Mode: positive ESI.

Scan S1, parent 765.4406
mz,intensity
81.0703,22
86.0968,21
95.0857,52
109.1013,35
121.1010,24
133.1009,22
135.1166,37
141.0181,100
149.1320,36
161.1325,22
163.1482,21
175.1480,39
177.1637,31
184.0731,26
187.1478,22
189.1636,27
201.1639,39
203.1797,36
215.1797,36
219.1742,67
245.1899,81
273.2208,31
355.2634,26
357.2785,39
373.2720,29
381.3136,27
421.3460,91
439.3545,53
By mass alone: 163.1482 C12H19+, 161.1325 C12H17+, 149.1320 C11H17+, 141.0181 C6H5O4+, 135.1166 C10H15+, 133.1009 C10H13+, 121.1010 C9H13+, 109.1013 C8H13+, 95.0857 C7H11+, 86.0968 C5H12N+, 81.0703 C6H9+. tR 13.1 min.

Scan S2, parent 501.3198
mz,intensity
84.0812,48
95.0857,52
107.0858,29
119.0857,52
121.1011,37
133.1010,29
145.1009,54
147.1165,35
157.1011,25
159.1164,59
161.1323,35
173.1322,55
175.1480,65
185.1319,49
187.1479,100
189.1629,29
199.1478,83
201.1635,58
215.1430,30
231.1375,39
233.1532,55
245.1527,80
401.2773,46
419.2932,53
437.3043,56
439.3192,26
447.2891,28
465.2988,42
Mass differences fit 2 H2O to 465.2988, 3 H2O to 447.2891, CH2O2 + H2O to 437.3043. By mass alone: 173.1322 C13H17+, 161.1323 C12H17+, 159.1164 C12H15+, 157.1011 C12H13+, 147.1165 C11H15+, 145.1009 C11H13+, 133.1010 C10H13+, 121.1011 C9H13+, 119.0857 C9H11+, 107.0858 C8H11+, 95.0857 C7H11+, 84.0812 C5H10N+. Possible markers: 84.0812 (lysine or pipecolate immonium). tR 13.0 min.

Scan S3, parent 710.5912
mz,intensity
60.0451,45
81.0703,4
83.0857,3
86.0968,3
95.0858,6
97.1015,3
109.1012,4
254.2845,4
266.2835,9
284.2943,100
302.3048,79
Best ion formula, uncertain: C42H80NO7+. tR 13.1 min.
Assigned peaks: 60.0451 C2H6NO+ | 81.0703 C6H9+ | 95.0858 C7H11+ | 109.1012 C8H13+ | 266.2835 C18H36N+ | 284.2943 C18H38NO+ | 302.3048 C18H40NO2+

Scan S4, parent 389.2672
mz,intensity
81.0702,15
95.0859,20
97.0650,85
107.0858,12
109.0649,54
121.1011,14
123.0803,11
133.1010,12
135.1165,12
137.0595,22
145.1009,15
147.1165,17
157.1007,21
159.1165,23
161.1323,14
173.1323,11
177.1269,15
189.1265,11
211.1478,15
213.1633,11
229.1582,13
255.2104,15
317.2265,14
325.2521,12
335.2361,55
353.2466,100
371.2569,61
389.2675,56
[M+H]+ of C24H36O4; probably 7alpha-hydroxy-3-oxochol-4-en-24-oate, CC(CCC(=O)O)C1CCC2C3C(O)CC4=CC(=O)CCC4(C)C3CCC12C or a near isomer. Class: Steroids and steroid derivatives. tR 13.1 min.
Assigned peaks: 81.0702 C6H9+ | 95.0859 C7H11+ | 97.0650 C6H9O+ | 107.0858 C8H11+ | 109.0649 C7H9O+ | 121.1011 C9H13+ | 123.0803 C8H11O+ | 133.1010 C10H13+ | 135.1165 C10H15+ | 137.0595 C8H9O2+ | 145.1009 C11H13+ | 147.1165 C11H15+ | 157.1007 C12H13+ | 159.1165 C12H15+ | 161.1323 C12H17+ | 173.1323 C13H17+ | 177.1269 C12H17O+ | 189.1265 C13H17O+ | 211.1478 C16H19+ | 213.1633 C16H21+ | 229.1582 C16H21O+ | 255.2104 C19H27+ | 317.2265 C24H29+ (H8O4 lost) | 325.2521 C23H33O+ (CH2O2 + H2O lost) | 335.2361 C24H31O+ (3 H2O lost) | 353.2466 C24H33O2+ (2 H2O lost) | 371.2569 C24H35O3+ (H2O lost) | 389.2675 precursor
Candidates for C24H36O4 [M+H]+, with the chance of each: 0.43 7alpha-hydroxy-3-oxochol-4-en-24-oate, CC(CCC(=O)O)C1CCC2C3C(O)CC4=CC(=O)CCC4(C)C3CCC12C | 0.05 6beta-Hydroxy-3-oxochol-4-en-24-oic Acid, CC(CCC(=O)O)C1CCC2C3CC(O)C4=CC(=O)CCC4(C)C3CCC12C | 0.04 CC(CCC(=O)O)C1CCC2C3CCC4=CC(=O)CCC4(C)C3(O)CCC12C | 0.48 other

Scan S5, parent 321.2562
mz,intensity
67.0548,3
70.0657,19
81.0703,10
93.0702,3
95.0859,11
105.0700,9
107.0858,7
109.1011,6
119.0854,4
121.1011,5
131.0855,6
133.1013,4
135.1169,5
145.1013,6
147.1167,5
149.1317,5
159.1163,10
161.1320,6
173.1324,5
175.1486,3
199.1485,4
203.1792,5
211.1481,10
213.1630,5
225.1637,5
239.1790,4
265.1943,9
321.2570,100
Mass differences fit C4H8 to 265.1943. By mass alone: 173.1324 C13H17+, 161.1320 C12H17+, 159.1163 C12H15+, 147.1167 C11H15+, 145.1013 C11H13+, 135.1169 C10H15+, 133.1013 C10H13+, 131.0855 C10H11+, 121.1011 C9H13+, 119.0854 C9H11+, 109.1011 C8H13+, 107.0858 C8H11+, 105.0700 C8H9+, 95.0859 C7H11+, 93.0702 C7H9+, 81.0703 C6H9+. tR 13.1 min.

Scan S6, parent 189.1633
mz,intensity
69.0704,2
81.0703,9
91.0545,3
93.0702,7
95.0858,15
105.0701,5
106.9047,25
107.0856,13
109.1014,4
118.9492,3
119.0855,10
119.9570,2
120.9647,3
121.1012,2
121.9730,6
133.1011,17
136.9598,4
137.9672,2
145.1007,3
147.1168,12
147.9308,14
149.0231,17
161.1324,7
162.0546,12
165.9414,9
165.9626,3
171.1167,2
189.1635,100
Best ion formula, uncertain: C14H21+. The call may need more than this one scan. tR 13.1 min.
Assigned peaks: 69.0704 C5H9+ | 81.0703 C6H9+ | 91.0545 C7H7+ (C7H14 lost) | 93.0702 C7H9+ (C7H12 lost) | 95.0858 C7H11+ (C7H10 lost) | 105.0701 C8H9+ (C6H12 lost) | 107.0856 C8H11+ (C6H10 lost) | 109.1014 C8H13+ (C6H8 lost) | 119.0855 C9H11+ (C5H10 lost) | 121.1012 C9H13+ (C5H8 lost) | 133.1011 C10H13+ (C4H8 lost) | 145.1007 C11H13+ (C3H8 lost) | 147.1168 C11H15+ (C3H6 lost) | 161.1324 C12H17+ (C2H4 lost) | 189.1635 precursor

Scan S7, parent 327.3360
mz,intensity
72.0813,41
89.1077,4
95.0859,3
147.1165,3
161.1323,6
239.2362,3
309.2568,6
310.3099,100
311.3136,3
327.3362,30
[M+H]+ of C20H42N2O; probably palmitoylputrescine, CCCCCCCCCCCCCCCC(=O)NCCCCN or a near isomer. Class: Fatty Acyls. tR 13.2 min.
Assigned peaks: 72.0813 C4H10N+ | 161.1323 C12H17+ | 310.3099 C20H40NO+ (NH3 lost) | 327.3362 precursor
Candidates for C20H42N2O [M+H]+, with the chance of each: 0.73 palmitoylputrescine, CCCCCCCCCCCCCCCC(=O)NCCCCN | 0.27 other

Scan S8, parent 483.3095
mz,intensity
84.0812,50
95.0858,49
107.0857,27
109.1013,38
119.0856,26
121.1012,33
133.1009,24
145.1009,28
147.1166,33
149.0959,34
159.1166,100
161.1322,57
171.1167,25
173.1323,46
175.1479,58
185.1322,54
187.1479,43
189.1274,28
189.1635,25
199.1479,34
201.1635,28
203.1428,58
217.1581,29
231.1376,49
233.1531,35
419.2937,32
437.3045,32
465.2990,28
Mass differences fit H2O to 465.2990, CH2O2 to 437.3045, CH2O2 + H2O to 419.2937. By mass alone: 173.1323 C13H17+, 171.1167 C13H15+, 161.1322 C12H17+, 159.1166 C12H15+, 149.0959 C10H13O+, 147.1166 C11H15+, 145.1009 C11H13+, 133.1009 C10H13+, 121.1012 C9H13+, 119.0856 C9H11+, 109.1013 C8H13+, 107.0857 C8H11+, 95.0858 C7H11+, 84.0812 C5H10N+. Possible markers: 84.0812 (lysine or pipecolate immonium). tR 13.2 min.

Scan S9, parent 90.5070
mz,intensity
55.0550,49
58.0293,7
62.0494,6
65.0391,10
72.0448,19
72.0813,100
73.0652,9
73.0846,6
No annotation. tR 13.1 min.

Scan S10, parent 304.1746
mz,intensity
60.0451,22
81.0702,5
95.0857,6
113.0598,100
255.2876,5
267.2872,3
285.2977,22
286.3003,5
Best ion formula, uncertain: C14H26NO6+. Class: Carboxylic acids and derivatives. tR 13.2 min.
Assigned peaks: 60.0451 C2H6NO+ | 81.0702 C6H9+ | 95.0857 C7H11+ | 113.0598 C6H9O2+
Candidates for C14H22O6 [M+NH4]+, with the chance of each: 0.30 C=C(C)C(=O)OCCOCCOCCOC(=O)C(=C)C | 0.70 other

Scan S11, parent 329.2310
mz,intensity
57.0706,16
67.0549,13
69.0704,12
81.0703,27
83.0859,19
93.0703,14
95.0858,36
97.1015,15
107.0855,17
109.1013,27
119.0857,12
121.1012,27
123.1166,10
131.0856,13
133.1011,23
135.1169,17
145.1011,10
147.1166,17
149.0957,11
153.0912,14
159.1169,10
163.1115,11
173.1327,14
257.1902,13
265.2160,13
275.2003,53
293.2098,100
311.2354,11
The ion is C18H33O5+. Class: Fatty Acyls. tR 13.1 min.
Assigned peaks: 57.0706 C4H9+ | 67.0549 C5H7+ | 69.0704 C5H9+ | 81.0703 C6H9+ | 83.0859 C6H11+ | 93.0703 C7H9+ | 95.0858 C7H11+ | 97.1015 C7H13+ | 107.0855 C8H11+ | 109.1013 C8H13+ | 119.0857 C9H11+ | 121.1012 C9H13+ | 123.1166 C9H15+ | 131.0856 C10H11+ | 133.1011 C10H13+ | 135.1169 C10H15+ | 145.1011 C11H13+ | 147.1166 C11H15+ | 149.0957 C10H13O+ | 153.0912 C9H13O2+ | 159.1169 C12H15+ | 163.1115 C11H15O+ | 173.1327 C13H17+ | 257.1902 C18H25O+ (H8O4 lost) | 265.2160 C17H29O2+ (CH2O2 + H2O lost) | 275.2003 C18H27O2+ (3 H2O lost)

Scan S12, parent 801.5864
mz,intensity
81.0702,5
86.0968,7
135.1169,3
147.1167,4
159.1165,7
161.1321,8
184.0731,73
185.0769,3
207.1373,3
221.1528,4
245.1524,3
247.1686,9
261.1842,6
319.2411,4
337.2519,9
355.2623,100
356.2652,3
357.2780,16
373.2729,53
By mass alone: 161.1321 C12H17+, 159.1165 C12H15+, 86.0968 C5H12N+, 81.0702 C6H9+. tR 13.1 min.

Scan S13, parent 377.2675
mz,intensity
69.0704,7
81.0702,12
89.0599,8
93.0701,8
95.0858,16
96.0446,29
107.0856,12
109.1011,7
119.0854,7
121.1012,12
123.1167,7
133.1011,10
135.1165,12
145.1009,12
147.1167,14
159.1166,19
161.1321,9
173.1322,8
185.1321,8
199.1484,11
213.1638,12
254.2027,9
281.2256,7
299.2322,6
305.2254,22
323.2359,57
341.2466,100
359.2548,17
Tentatively Norcholic acid, CC(CC(=O)O)C1CCC2C3C(O)CC4CC(O)CCC4(C)C3CC(O)C12C or a related isomer (C23H38O5, [M+H-H2O]+). Class: Steroids and steroid derivatives. tR 13.1 min.
Assigned peaks: 69.0704 C5H9+ | 81.0702 C6H9+ | 93.0701 C7H9+ | 95.0858 C7H11+ | 107.0856 C8H11+ | 109.1011 C8H13+ | 119.0854 C9H11+ | 121.1012 C9H13+ | 123.1167 C9H15+ | 133.1011 C10H13+ | 135.1165 C10H15+ | 145.1009 C11H13+ | 147.1167 C11H15+ | 159.1166 C12H15+ | 161.1321 C12H17+ | 173.1322 C13H17+ | 185.1321 C14H17+ | 199.1484 C15H19+ | 213.1638 C16H21+ | 281.2256 C21H29+ (C2H8O4 lost) | 305.2254 C23H29+ (H8O4 lost) | 323.2359 C23H31O+ (3 H2O lost) | 341.2466 C23H33O2+ (2 H2O lost)
Candidates, with the chance of each: 0.28 Norcholic acid, CC(CC(=O)O)C1CCC2C3C(O)CC4CC(O)CCC4(C)C3CC(O)C12C as [M+H-H2O]+ | 0.06 Noravicholic acid, CC(CC(=O)O)C1C(O)CC2C3C(O)CC4CC(O)CCC4(C)C3CCC21C as [M+H-H2O]+ | 0.05 CC(CC(=O)O)C1CCC2C3C=CC4CC(O)CCC4(C)C3CC(O)C12C as [M+H]+ | 0.03 Norhyocholic acid, CC(CC(=O)O)C1CCC2C3C(O)C(O)C4CC(O)CCC4(C)C3CCC12C as [M+H-H2O]+ | 0.58 other

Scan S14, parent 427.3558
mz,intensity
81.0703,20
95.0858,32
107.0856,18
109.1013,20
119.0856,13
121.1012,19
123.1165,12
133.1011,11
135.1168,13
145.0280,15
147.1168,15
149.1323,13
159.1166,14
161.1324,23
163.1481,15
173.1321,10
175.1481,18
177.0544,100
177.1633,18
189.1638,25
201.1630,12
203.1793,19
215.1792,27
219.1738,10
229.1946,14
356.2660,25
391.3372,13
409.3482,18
By mass alone: 173.1321 C13H17+, 163.1481 C12H19+, 161.1324 C12H17+, 159.1166 C12H15+, 149.1323 C11H17+, 147.1168 C11H15+, 135.1168 C10H15+, 133.1011 C10H13+, 123.1165 C9H15+, 121.1012 C9H13+, 119.0856 C9H11+, 109.1013 C8H13+, 107.0856 C8H11+, 95.0858 C7H11+, 81.0703 C6H9+. tR 13.1 min.

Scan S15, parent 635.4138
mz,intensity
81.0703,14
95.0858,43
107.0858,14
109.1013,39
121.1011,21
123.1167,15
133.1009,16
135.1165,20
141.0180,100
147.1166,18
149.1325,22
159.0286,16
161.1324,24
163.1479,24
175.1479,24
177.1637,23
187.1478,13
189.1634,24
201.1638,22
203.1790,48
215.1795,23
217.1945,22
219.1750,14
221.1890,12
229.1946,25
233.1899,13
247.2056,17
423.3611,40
Likely formula C36H58O9 ([M+H]+, ion C36H59O9+). tR 13.2 min.
Assigned peaks: 81.0703 C6H9+ | 95.0858 C7H11+ | 107.0858 C8H11+ | 109.1013 C8H13+ | 121.1011 C9H13+ | 123.1167 C9H15+ | 133.1009 C10H13+ | 135.1165 C10H15+ | 141.0180 C6H5O4+ | 147.1166 C11H15+ | 149.1325 C11H17+ | 159.0286 C6H7O5+ | 161.1324 C12H17+ | 163.1479 C12H19+ | 175.1479 C13H19+ | 177.1637 C13H21+ | 187.1478 C14H19+ | 189.1634 C14H21+ | 201.1638 C15H21+ | 203.1790 C15H23+ | 215.1795 C16H23+ | 217.1945 C16H25+ | 219.1750 C15H23O+ | 221.1890 C15H25O+ | 229.1946 C17H25+ | 233.1899 C16H25O+ | 247.2056 C17H27O+ | 423.3611 C30H47O+

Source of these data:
Source: Mus musculus
Treatment: high-fat diet
Project: The effect of Hyperoside in High-fat Fed mus on Metabolism
Tags: hyperin, intestinal flora, transcriptomics, metabolomics
Repository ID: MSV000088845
